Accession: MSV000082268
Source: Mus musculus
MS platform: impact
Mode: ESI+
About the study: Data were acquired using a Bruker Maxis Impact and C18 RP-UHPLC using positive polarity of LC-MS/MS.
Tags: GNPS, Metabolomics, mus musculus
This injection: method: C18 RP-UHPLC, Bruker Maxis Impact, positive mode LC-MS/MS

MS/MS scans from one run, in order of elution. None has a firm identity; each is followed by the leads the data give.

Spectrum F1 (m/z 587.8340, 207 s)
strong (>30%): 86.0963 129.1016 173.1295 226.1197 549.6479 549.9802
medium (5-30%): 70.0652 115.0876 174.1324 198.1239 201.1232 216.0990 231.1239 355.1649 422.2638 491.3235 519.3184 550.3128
Small ions: 115.0876 C5H11N2O+, 86.0963 C5H12N+, 70.0652 C4H8N+.

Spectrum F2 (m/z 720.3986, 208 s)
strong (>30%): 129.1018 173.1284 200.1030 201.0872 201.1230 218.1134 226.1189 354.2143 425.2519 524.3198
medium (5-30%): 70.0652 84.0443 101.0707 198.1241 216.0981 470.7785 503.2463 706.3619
Small ions: 101.0707 C4H9N2O+, 84.0443 C4H6NO+, 70.0652 C4H8N+.

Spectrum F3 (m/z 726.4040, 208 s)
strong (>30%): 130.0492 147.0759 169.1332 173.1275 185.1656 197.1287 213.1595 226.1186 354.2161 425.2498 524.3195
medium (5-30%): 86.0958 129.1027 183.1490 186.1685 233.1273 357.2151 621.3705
Small ions: 130.0492 C5H8NO3+, 129.1027 C6H13N2O+, 86.0958 C5H12N+.

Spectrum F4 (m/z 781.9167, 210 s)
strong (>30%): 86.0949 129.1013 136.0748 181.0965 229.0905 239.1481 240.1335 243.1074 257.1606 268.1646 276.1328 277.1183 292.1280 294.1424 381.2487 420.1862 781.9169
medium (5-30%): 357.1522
Small ions: 86.0949 C5H12N+.

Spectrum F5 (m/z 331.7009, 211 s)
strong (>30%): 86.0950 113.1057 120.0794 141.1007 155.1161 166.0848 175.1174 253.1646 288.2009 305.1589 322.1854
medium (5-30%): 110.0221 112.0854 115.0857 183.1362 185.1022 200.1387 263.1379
Small ions: 115.0857 C5H11N2O+, 113.1057 C6H13N2+, 86.0950 C5H12N+.

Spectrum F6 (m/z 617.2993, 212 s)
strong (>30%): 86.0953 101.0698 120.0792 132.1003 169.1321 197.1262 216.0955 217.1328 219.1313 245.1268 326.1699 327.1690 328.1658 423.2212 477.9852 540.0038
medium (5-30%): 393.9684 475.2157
Small ions: 101.0698 C4H9N2O+, 86.0953 C5H12N+.

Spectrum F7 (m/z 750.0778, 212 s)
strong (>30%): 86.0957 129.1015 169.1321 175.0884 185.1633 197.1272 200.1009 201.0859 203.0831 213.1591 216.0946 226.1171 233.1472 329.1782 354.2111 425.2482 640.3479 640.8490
Small ions: 86.0957 C5H12N+.

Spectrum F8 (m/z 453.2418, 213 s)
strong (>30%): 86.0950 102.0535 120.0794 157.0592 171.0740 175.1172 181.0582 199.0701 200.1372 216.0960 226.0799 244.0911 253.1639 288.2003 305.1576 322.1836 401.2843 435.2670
Small ions: 102.0535 C4H8NO2+, 86.0950 C5H12N+.

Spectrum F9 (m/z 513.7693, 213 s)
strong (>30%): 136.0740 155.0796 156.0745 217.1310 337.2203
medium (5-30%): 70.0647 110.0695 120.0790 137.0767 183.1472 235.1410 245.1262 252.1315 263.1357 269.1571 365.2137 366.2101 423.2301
Small ions: 70.0647 C4H8N+.

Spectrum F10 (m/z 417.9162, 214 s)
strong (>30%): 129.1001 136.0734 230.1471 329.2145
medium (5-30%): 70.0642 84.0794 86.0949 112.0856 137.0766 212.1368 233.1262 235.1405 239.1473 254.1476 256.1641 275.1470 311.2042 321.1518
Small ions: 86.0949 C5H12N+, 84.0794 C5H10N+, 70.0642 C4H8N+.

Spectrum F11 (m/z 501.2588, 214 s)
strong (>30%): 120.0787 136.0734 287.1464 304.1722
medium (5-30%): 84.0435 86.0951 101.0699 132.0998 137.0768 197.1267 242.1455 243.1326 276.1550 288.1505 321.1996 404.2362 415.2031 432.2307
Small ions: 101.0699 C4H9N2O+, 86.0951 C5H12N+.

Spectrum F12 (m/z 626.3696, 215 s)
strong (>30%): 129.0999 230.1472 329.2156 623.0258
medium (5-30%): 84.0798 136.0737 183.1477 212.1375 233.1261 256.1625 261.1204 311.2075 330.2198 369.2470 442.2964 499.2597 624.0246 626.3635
Small ions: 84.0798 C5H10N+.

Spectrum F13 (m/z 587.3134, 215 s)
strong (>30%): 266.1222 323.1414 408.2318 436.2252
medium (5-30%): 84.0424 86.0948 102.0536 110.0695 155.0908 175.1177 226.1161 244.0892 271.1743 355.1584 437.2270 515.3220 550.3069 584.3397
Small ions: 102.0536 C4H8NO2+, 86.0948 C5H12N+.

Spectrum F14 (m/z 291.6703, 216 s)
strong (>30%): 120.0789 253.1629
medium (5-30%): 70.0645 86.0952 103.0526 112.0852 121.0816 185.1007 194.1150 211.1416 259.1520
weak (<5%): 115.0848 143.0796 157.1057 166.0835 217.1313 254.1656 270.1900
Small ions: 86.0952 C5H12N+, 70.0645 C4H8N+.

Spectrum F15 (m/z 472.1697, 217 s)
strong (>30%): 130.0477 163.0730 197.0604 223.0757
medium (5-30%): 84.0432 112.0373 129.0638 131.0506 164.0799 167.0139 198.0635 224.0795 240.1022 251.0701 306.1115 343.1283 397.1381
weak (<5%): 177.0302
Neutral losses: C2H5NO2 to 397.1381, C5H7NO3 to 343.1283.

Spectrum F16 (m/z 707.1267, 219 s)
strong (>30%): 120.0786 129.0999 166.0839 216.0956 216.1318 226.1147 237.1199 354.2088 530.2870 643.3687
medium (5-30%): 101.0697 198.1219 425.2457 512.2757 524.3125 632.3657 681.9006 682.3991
Small ions: 101.0697 C4H9N2O+.

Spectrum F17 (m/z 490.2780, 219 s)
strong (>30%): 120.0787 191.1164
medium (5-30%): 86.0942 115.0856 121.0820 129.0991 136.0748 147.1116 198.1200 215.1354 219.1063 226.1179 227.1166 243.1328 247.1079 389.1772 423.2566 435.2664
Small ions: 147.1116 C6H15N2O2+, 115.0856 C5H11N2O+.

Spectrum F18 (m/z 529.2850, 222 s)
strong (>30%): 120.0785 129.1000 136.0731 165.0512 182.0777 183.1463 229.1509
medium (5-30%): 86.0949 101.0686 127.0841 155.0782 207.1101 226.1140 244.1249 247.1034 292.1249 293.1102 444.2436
Small ions: 86.0949 C5H12N+.

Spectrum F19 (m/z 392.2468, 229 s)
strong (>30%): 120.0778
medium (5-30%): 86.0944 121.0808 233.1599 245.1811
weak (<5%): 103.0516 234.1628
Tentative formulas, best first: C19H38NO5S+ 0.17.

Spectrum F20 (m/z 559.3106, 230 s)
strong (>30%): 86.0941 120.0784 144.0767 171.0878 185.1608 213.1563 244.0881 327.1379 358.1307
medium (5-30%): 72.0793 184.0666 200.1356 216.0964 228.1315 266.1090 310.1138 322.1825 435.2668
Small ions: 72.0793 C4H10N+.

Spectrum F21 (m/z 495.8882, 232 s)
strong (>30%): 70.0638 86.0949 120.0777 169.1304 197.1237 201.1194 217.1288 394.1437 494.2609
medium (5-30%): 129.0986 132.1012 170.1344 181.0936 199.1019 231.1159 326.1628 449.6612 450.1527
Small ions: 86.0949 C5H12N+, 70.0638 C4H8N+.

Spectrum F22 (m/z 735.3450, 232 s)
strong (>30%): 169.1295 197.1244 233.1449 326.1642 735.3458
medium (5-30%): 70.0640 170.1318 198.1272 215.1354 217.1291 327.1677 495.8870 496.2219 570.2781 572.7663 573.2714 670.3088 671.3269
Small ions: 70.0640 C4H8N+.

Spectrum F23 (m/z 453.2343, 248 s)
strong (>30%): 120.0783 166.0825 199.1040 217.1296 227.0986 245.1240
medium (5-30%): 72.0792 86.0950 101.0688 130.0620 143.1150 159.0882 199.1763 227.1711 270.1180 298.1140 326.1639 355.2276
Small ions: 86.0950 C5H12N+, 72.0792 C4H10N+.

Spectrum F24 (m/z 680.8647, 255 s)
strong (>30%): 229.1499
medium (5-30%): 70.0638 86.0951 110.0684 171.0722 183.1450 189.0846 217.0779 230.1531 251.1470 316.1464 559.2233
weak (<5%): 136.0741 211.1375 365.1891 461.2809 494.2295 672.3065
Small ions: 86.0951 C5H12N+, 70.0638 C4H8N+.

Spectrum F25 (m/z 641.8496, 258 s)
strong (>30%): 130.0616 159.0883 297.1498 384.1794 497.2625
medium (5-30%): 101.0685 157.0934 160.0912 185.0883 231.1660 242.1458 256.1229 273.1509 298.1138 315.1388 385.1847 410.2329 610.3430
Not annotated.
